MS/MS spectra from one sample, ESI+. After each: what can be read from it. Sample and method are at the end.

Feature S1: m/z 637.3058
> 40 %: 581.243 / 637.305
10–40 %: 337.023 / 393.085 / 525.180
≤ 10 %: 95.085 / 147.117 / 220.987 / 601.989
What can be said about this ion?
Mass differences fit C4H8 to 581.243. Low-mass fragments fit 95.085 C7H11+. Retention 11.1 min.

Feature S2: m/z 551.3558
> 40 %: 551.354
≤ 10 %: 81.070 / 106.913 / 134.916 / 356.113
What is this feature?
Ion formula C29H52NaO8+; adduct and structure open. This ion alone may not settle the call. Retention 11.1 min.

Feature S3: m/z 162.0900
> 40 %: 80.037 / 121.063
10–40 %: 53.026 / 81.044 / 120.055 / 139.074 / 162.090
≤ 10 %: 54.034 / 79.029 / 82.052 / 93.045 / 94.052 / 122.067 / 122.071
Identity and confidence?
Low-mass fragments fit 122.071 C6H8N3+, 120.055 C6H6N3+, 93.045 C5H5N2+, 54.034 C3H4N+. Retention 11.1 min.

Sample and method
Mass spectrometer: Orbitrap Fusion Lumos
Study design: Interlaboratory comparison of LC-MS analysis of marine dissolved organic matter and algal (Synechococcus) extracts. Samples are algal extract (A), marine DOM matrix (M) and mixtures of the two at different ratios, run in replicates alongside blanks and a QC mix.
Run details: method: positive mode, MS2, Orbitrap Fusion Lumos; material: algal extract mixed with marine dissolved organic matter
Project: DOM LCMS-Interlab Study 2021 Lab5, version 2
